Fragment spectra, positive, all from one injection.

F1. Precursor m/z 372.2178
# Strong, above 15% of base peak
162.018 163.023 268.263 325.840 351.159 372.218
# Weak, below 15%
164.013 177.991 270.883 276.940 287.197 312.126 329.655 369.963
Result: Ion formula C17H35NNaO4S+; adduct and structure open. This ion alone may not settle the call. RT 339 s.

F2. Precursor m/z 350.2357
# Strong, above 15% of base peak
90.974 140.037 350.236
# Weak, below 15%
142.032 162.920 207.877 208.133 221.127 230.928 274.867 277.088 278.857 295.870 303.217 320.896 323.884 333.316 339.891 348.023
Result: [M+H]+ of C17H35NO4S; a weak lead is 2-[methyl(tetradecanoyl)amino]ethanesulfonic acid, CCCCCCCCCCCCCC(=O)N(C)CCS(=O)(=O)O or something close to it. This scan alone may not settle the call. (p = 0.67). RT 340 s.
Peaks: 350.236 precursor | 142.032 C6H8NOS+ | 140.037 C3H10NO3S+
Candidates for C17H35NO4S [M+H]+, with the chance of each: 2-[methyl(tetradecanoyl)amino]ethanesulfonic acid, CCCCCCCCCCCCCC(=O)N(C)CCS(=O)(=O)O (0.67) | something else (0.33)

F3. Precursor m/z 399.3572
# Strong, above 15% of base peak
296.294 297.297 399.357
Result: Likely pendecamaine, CCCCCCCCCCCCCCCC(=O)NCCC[N+](C)(C)CC(=O)[O-] or a close isomer (C23H46N2O3, [M+H]+). Class: Carboxylic acids and derivatives. (p = 0.80). RT 348 s.
Peaks: 399.357 precursor | 296.294 C19H38NO+ loss of C4H9NO2
Candidates for C23H46N2O3 [M+H]+, with the chance of each: pendecamaine, CCCCCCCCCCCCCCCC(=O)NCCC[N+](C)(C)CC(=O)[O-] (0.80) | something else (0.20)

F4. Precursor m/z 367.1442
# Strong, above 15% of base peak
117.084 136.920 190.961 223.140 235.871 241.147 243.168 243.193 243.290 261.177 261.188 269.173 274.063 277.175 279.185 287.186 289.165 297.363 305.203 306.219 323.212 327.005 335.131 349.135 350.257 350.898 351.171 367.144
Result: Ion formula probably C24H19N2O2+. Much of the strong signal is not assigned to this ion. RT 350 s.

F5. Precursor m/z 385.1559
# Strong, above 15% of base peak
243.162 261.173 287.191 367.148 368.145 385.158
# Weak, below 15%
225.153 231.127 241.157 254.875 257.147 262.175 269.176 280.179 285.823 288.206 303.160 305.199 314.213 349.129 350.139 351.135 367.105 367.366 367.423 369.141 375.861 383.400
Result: Neutral losses: H2O to 367.148, SO3 to 305.199. RT 351 s.

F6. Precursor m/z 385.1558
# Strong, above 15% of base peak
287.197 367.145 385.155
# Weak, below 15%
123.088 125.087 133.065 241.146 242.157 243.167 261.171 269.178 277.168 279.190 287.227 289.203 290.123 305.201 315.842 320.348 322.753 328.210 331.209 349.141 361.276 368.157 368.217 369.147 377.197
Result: Neutral losses: H2O to 367.145, SO3 to 305.201. RT 352 s.

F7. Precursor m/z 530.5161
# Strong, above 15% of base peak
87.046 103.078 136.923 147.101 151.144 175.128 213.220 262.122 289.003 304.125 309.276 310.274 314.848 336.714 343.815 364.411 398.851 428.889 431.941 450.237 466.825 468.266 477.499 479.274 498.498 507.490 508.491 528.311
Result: Ion formula probably C32H68NO4+. Much of the strong signal is not assigned to this ion. RT 358 s.

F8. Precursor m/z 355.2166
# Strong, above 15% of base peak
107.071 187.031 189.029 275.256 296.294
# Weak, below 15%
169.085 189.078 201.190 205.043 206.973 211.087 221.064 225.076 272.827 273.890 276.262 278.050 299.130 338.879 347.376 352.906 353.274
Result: Ion formula probably C16H35O6S+. This scan alone may not settle the call. RT 361 s.

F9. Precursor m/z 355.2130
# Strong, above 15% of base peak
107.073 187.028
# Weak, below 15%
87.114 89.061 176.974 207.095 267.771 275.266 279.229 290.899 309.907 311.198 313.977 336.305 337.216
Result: Ion formula probably C16H35O6S+. This scan alone may not settle the call. Much of the strong signal is not assigned to this ion. RT 362 s.

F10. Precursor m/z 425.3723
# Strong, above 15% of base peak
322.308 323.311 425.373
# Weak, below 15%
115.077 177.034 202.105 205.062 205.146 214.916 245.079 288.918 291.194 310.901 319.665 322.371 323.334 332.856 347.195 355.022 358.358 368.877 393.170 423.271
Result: [M+H]+ of C25H48N2O3; a weak lead is CCCCCCCCC=CCCCCCCCC(=O)NCCC[N+](C)(C)CC(=O)[O-] or something close to it. This scan alone may not settle the call. (p = 0.60). RT 362 s.
Peaks: 425.373 precursor | 323.334 C22H43O+ loss of C3H6N2O2 | 322.308 C21H40NO+ loss of C4H9NO2 | 115.077 C6H11O2+
Candidates for C25H48N2O3 [M+H]+, with the chance of each: CCCCCCCCC=CCCCCCCCC(=O)NCCC[N+](C)(C)CC(=O)[O-] (0.60) | something else (0.40)

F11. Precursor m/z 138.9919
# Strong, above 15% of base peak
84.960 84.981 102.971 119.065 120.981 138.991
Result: Reads as calcium adduct ion (CaCH7O5+). (p = 0.79). RT 364 s.

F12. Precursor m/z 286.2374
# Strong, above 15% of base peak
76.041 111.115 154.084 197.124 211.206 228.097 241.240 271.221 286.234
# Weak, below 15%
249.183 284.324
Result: Likely Gly-C14:0, CCCCCCCCCCCCCC(=O)NCC(=O)O or a close isomer (C16H31NO3, [M+H]+). Class: Carboxylic acids and derivatives. This scan alone may not settle the call. (p = 0.77). RT 365 s.
Peaks: 211.206 C14H27O+ loss of C2H5NO2 | 76.041 C2H6NO2+
Candidates for C16H31NO3 [M+H]+, with the chance of each: Gly-C14:0, CCCCCCCCCCCCCC(=O)NCC(=O)O (0.35) | something else (0.65)

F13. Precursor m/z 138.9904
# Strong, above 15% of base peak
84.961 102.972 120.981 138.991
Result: Reads as calcium adduct ion (CaCH7O5+). (p = 0.79). RT 366 s.

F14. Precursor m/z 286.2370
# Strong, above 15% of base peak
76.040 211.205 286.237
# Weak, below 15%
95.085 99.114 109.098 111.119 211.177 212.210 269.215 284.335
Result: Likely Gly-C14:0, CCCCCCCCCCCCCC(=O)NCC(=O)O or a close isomer (C16H31NO3, [M+H]+). Class: Carboxylic acids and derivatives. This scan alone may not settle the call. (p = 0.77). RT 368 s.
Peaks: 286.237 precursor | 211.205 C14H27O+ loss of C2H5NO2 | 95.085 C7H11+ loss of C9H21NO3 | 76.040 C2H6NO2+
Candidates for C16H31NO3 [M+H]+, with the chance of each: Gly-C14:0, CCCCCCCCCCCCCC(=O)NCC(=O)O (0.35) | something else (0.65)

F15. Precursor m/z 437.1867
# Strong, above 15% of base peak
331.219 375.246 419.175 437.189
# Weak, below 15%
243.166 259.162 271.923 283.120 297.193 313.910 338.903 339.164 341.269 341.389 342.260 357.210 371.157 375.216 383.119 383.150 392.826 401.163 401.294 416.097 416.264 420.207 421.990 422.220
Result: Neutral losses: H2O to 419.175, 2 H2O to 401.163. RT 370 s.

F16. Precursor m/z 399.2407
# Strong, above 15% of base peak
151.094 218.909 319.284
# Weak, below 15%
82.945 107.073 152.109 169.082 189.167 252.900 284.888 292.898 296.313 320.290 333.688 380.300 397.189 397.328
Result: Ion formula C18H39O7S+; adduct and structure open. This scan alone may not settle the call. RT 371 s.

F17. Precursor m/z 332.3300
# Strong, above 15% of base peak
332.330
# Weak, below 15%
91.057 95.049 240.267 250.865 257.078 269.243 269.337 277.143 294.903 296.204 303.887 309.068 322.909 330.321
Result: [M]+ of C23H42N; a weak lead is Benzyl-dimethyl-tetradecylammonium, CCCCCCCCCCCCCC[N+](C)(C)Cc1ccccc1 or something close to it. RT 374 s.

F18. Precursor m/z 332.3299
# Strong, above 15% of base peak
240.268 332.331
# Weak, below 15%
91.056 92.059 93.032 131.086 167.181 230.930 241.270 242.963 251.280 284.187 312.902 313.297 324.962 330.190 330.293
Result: Benzyl-dimethyl-tetradecylammonium, CCCCCCCCCCCCCC[N+](C)(C)Cc1ccccc1 or a close isomer (C23H42N, [M]+). RT 378 s.

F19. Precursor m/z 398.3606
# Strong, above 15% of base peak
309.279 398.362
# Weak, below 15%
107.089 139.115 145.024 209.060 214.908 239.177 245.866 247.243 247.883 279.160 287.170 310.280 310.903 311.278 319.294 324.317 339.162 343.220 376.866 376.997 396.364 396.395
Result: Ion formula probably C24H48NO3+. This scan alone may not settle the call. (p = 0.79). RT 380 s.
Peaks: 398.362 precursor | 309.279 C20H37O2+ loss of C4H11NO

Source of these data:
Source: Homo sapiens
Instrument: maXis
Preparation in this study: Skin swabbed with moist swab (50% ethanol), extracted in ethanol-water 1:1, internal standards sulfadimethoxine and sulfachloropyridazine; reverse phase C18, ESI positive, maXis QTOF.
Sample metadata: extract: ethanol-water 1:1; clinical group: healthy; material: facial skin swab; method: C18 reverse phase, ESI positive, maXis
Study: Shiseido skin samples
Repository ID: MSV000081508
